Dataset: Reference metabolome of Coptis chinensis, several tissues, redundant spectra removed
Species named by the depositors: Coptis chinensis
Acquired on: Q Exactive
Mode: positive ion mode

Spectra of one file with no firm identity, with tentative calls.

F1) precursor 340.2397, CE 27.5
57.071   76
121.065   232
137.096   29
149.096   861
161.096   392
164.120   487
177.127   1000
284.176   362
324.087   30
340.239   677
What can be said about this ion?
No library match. Ranked ion formulas (unconfirmed): C21H30N3O+ 0.11. By mass alone: 149.096 C10H13O+, 121.065 C8H9O+.

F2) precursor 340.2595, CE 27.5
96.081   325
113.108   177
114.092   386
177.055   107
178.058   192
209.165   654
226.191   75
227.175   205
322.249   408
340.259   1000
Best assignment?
Fragments: 322.249 C18H32N3O2+, 209.165 C12H21N2O+. [M+H]+ of C18H33N3O3, probably O=C1CCCCCNC(=O)CCCCCNC(=O)CCCCCN1. Class: Lactams. (p = 0.74).
Structure candidates for C18H33N3O3 [M+H]+, most likely first: O=C1CCCCCNC(=O)CCCCCNC(=O)CCCCCN1 (0.74); other (0.26)

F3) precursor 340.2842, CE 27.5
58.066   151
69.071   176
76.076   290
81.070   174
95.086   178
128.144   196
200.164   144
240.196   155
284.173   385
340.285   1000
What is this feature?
Peaks explained: 128.144 C8H18N+, 95.086 C7H11+, 76.076 C3H10NO+. The ion is C20H38NO3+. (p = 0.95)

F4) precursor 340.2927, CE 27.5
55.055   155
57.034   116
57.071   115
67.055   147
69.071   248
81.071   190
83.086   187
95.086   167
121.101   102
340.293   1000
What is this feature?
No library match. Formula: undetermined. By mass alone: 121.101 C9H13+, 95.086 C7H11+, 83.086 C6H11+.

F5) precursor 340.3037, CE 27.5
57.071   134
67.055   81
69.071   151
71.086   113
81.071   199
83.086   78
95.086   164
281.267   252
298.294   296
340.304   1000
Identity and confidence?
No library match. Formula: undetermined. Losses from the precursor: C2H2O to 298.294. By mass alone: 95.086 C7H11+, 81.071 C6H9+.

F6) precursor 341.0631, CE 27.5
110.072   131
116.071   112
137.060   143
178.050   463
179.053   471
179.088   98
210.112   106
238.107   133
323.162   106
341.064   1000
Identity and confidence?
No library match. Ranked ion formulas (unconfirmed): C14H17N2O4S2+ 0.19. By mass alone: 116.071 C5H10NO2+.

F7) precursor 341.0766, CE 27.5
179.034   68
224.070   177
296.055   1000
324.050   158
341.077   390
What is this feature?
Peaks explained: 324.050 C17H10NO6+, 296.055 C16H10NO5+, 224.070 C14H10NO2+, 179.034 C9H7O4+. Ion formula probably C17H13N2O6+. (p = 0.86)

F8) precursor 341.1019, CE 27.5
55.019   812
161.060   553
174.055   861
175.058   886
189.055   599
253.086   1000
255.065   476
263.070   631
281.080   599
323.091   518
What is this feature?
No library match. Formula: undetermined. Losses from the precursor: H2O to 323.091, C2H4O2 to 281.080.

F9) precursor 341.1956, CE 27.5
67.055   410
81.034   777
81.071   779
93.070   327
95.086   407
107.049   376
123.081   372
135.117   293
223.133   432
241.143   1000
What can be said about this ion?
Fragment formulas: 241.143 C13H21O4+, 81.071 C6H9+, 81.034 C5H5O+. Ion formula probably C18H29O6+. (p = 0.89)

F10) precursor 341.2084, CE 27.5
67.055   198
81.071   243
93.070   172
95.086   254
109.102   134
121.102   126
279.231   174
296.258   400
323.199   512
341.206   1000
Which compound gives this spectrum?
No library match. Formula: undetermined. Losses from the precursor: H2O to 323.199. By mass alone: 121.102 C9H13+, 109.102 C8H13+, 95.086 C7H11+, 93.070 C7H9+, 81.071 C6H9+.

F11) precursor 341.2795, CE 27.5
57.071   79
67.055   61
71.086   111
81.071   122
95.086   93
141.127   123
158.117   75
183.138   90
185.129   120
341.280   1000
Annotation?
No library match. Ranked ion formulas (unconfirmed): C19H37N2O3+ 0.67. If right, neutral C19H36N2O3, [M+H]+. Under C19H37N2O3+: peaks explained: 185.129 C9H17N2O2+, 183.138 C11H19O2+, 141.127 C9H17O+, 95.086 C7H11+, 81.071 C6H9+, 71.086 C5H11+.

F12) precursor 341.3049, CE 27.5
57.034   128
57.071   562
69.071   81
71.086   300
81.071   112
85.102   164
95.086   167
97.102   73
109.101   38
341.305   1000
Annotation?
Assigned ions: 95.086 C7H11+, 85.102 C6H13+, 81.071 C6H9+, 71.086 C5H11+, 57.071 C4H9+, 57.034 C3H5O+. Probably MG 18:0, C21H42O4, as [M+H-H2O]+. (p = 0.81)

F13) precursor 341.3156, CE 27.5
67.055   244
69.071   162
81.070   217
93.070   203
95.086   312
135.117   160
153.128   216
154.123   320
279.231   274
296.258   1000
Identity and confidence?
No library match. Ranked ion formulas (unconfirmed): C20H41N2O2+ 0.44. Losses from the precursor: C2H7N to 296.258. By mass alone: 154.123 C9H16NO+, 153.128 C10H17O+, 95.086 C7H11+, 81.070 C6H9+, 67.055 C5H7+.

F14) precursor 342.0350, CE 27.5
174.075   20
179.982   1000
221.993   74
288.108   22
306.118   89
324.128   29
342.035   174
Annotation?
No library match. Ranked ion formulas (unconfirmed): C11H14NNaO8P+ 0.53. If right, neutral C11H14NO8P, [M+Na]+. Under C11H14NNaO8P+: fragments: 221.993 C7H6NNaO4P+, 179.982 C5H4NNaO3P+. Losses from the precursor: C6H10O5 to 179.982.

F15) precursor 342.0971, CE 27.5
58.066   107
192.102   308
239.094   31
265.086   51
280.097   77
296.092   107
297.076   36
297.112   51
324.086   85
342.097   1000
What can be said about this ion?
Assigned ions: 324.086 C18H14NO5+, 297.076 C17H13O5+, 296.092 C17H14NO4+, 280.097 C17H14NO3+, 265.086 C17H13O3+, 58.066 C3H8N+. Ion formula probably C18H16NO6+. (p = 0.73)

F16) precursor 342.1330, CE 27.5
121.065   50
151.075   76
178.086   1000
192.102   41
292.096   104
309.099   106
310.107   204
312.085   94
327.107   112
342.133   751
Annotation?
Fragments: 310.107 C18H16NO4+, 292.096 C18H14NO3+, 178.086 C10H12NO2+, 151.075 C9H11O2+. C19H20NO5+; most likely C19H19NO5 as [M+H]+. No structure assigned. Class: Protoberberine alkaloids and derivatives. (p = 0.77)

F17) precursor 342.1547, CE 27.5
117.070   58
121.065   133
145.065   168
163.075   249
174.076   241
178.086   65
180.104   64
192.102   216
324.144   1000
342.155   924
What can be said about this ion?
Fragment formulas: 324.144 C16H22NO6+, 192.102 C11H14NO2+, 174.076 C7H12NO4+, 163.075 C10H11O2+. Tentatively CC1c2cc(O)c(O)cc2CCN1CC1(O)OCC(O)C(O)C1O or a related isomer (C16H23NO7, [M+H]+). Class: Tetrahydroisoquinolines. (p = 0.52).
Structure candidates for C16H23NO7 [M+H]+, most likely first: CC1c2cc(O)c(O)cc2CCN1CC1(O)OCC(O)C(O)C1O (0.36); other (0.64)

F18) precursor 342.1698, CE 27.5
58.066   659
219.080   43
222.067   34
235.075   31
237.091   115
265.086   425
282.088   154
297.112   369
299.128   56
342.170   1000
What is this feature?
Main product ions: 297.112 C18H17O4+, 265.086 C17H13O3+, 58.066 C3H8N+. The ion is C20H24NO4+. Class: Aporphines. (p = 1.00).
Structure candidates for C20H23NO4 [M+H]+, most likely first: Magnoflorine, COc1cc2c3c(c1[O-])-c1c(ccc(OC)c1O)CC3[N+](C)(C)CC2 (0.30); other (0.70)

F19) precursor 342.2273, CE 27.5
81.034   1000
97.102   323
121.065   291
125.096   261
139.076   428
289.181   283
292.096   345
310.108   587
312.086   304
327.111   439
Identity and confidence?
Main product ions: 139.076 C8H11O2+, 97.102 C7H13+, 81.034 C5H5O+. Ion formula probably C18H32NO5+. (p = 0.82)

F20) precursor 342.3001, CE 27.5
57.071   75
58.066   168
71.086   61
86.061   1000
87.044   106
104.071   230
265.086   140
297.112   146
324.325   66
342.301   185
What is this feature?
Main product ions: 104.071 C4H10NO2+, 87.044 C4H7O2+, 86.061 C4H8NO+, 58.066 C3H8N+. Tentatively GABA-C16:0, CCCCCCCCCCCCCCCC(=O)NCCCC(=O)O or a related isomer (C20H39NO3, [M+H]+). (p = 0.67).
Structure candidates for C20H39NO3 [M+H]+, most likely first: GABA-C16:0, CCCCCCCCCCCCCCCC(=O)NCCCC(=O)O (0.67); other (0.33)

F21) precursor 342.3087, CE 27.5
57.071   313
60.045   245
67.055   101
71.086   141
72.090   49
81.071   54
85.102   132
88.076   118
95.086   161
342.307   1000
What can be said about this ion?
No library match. Formula: undetermined. By mass alone: 95.086 C7H11+, 88.076 C4H10NO+, 85.102 C6H13+, 81.071 C6H9+, 71.086 C5H11+.

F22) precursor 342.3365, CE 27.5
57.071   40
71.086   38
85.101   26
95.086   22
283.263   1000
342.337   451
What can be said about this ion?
Fragment formulas: 283.263 C18H35O2+, 57.071 C4H9+. Likely hexadecanoylcholine, CCCCCCCCCCCCCCCC(=O)OCC[N+](C)(C)C or a close isomer (C21H44NO2, [M]+). Class: Organonitrogen compounds. (p = 0.71).
Structure candidates for C21H44NO2 [M]+, most likely first: hexadecanoylcholine, CCCCCCCCCCCCCCCC(=O)OCC[N+](C)(C)C (0.71); other (0.29)

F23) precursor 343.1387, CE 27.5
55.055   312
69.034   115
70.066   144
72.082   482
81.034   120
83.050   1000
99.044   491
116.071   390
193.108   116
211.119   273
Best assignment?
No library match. Formula: undetermined. By mass alone: 116.071 C5H10NO2+, 99.044 C5H7O2+, 83.050 C5H7O+, 81.034 C5H5O+.

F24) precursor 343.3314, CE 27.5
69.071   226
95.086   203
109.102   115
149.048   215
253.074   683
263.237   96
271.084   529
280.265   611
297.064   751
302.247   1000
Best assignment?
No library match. Formula: undetermined. By mass alone: 109.102 C8H13+, 95.086 C7H11+, 69.071 C5H9+.

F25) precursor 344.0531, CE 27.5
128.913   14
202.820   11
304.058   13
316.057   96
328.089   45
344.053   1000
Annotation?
Ion formula probably C18H11NNaO5+.

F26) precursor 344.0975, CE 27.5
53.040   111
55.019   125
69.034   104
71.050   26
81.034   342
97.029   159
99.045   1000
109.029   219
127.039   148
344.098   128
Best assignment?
Assigned ions: 127.039 C6H7O3+, 109.029 C6H5O2+, 99.045 C5H7O2+, 97.029 C5H5O2+, 81.034 C5H5O+, 55.019 C3H3O+. Ion formula probably C14H18NO9+. (p = 0.84)

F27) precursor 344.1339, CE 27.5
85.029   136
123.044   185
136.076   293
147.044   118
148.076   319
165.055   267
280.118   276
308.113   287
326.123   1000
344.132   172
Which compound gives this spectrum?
Fragment formulas: 326.123 C15H20NO7+, 308.113 C15H18NO6+, 148.076 C9H10NO+, 136.076 C8H10NO+. Likely N-Fructosyl tyrosine, O=C(O)C(Cc1ccc(O)cc1)NCC1(O)OC(CO)C(O)C1O or a close isomer (C15H21NO8, [M+H]+). Class: Carboxylic acids and derivatives. (p = 0.83).
Structure candidates for C15H21NO8 [M+H]+, most likely first: N-(1-deoxy-fructopyranos-1-yl)-tyrosine betaine, O=C(O)C(Cc1ccc(O)cc1)NCC1(O)OCC(O)C(O)C1O (0.18); N-Fructosyl tyrosine, O=C(O)C(Cc1ccc(O)cc1)NCC1(O)OC(CO)C(O)C1O (0.17); O=C(O)C(Cc1ccc(O)cc1)NCC(=O)C(O)C(O)C(O)CO (0.03); other (0.62)

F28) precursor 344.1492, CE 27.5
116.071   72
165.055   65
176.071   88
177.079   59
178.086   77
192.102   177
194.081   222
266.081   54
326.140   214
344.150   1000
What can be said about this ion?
Peaks explained: 326.140 C19H20NO4+, 194.081 C10H12NO3+, 192.102 C11H14NO2+, 178.086 C10H12NO2+, 176.071 C10H10NO2+, 116.071 C5H10NO2+. Tentatively N-formylreticuline, COc1ccc(CC2c3cc(O)c(OC)cc3CCN2C=O)cc1O or a related isomer (C19H21NO5, [M+H]+). (p = 0.66).
Structure candidates for C19H21NO5 [M+H]+, most likely first: N-formylreticuline, COc1ccc(CC2c3cc(O)c(OC)cc3CCN2C=O)cc1O (0.32); other (0.68)

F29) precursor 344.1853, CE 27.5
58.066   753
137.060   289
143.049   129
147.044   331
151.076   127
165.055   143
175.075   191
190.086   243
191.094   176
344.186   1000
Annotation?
Assigned ions: 190.086 C11H12NO2+, 175.075 C11H11O2+, 165.055 C9H9O3+, 147.044 C9H7O2+, 137.060 C8H9O2+, 58.066 C3H8N+. Likely Tembetarine, COc1ccc(CC2c3cc(O)c(OC)cc3CC[N+]2(C)C)cc1O or a close isomer (C20H26NO4, [M]+). Class: Isoquinolines and derivatives. (p = 0.84).
Structure candidates for C20H26NO4 [M]+, most likely first: Tembetarine, COc1ccc(CC2c3cc(O)c(OC)cc3CC[N+]2(C)C)cc1O (0.08); COc1cc(CC2c3cc(O)c(OC)cc3CC[N+]2(C)C)ccc1O (0.08); COc1ccc(CC2c3cc(OC)c(O)cc3CC[N+]2(C)C)cc1O (0.03); other (0.81)

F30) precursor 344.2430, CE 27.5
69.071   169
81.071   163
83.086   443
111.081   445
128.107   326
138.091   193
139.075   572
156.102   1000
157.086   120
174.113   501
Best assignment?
Main product ions: 174.113 C8H16NO3+, 156.102 C8H14NO2+, 139.075 C8H11O2+. C18H34NO5+; most likely C18H33NO5 as [M+H]+. No structure assigned. (p = 0.74)

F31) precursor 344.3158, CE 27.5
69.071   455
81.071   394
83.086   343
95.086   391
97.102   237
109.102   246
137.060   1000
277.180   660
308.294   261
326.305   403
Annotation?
Main product ions: 326.305 C20H40NO2+, 81.071 C6H9+, 69.071 C5H9+. C20H42NO3+; most likely C20H41NO3 as [M+H]+. No structure assigned. (p = 0.84)

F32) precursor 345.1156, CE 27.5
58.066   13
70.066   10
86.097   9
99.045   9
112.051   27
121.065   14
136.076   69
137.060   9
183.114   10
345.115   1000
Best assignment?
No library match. Ranked ion formulas (unconfirmed): C11H17N6O7+ 0.09. By mass alone: 136.076 C8H10NO+, 121.065 C8H9O+, 112.051 C4H6N3O+, 86.097 C5H12N+, 70.066 C4H8N+. Possible markers: 136.076 (tyrosine immonium).

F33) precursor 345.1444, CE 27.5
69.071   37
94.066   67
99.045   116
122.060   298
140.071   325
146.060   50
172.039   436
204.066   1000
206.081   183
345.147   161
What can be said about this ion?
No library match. Ranked ion formulas (unconfirmed): C18H21N2O5+ 0.74. If right, neutral C18H20N2O5, [M+H]+. Under C18H21N2O5+: assigned ions: 204.066 C11H10NO3+, 172.039 C10H6NO2+.

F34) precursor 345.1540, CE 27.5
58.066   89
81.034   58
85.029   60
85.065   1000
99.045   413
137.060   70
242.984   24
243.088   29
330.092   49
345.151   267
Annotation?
Fragments: 137.060 C8H9O2+, 99.045 C5H7O2+, 85.065 C5H9O+, 85.029 C4H5O2+. Ion formula probably C16H25O8+. (p = 0.79)
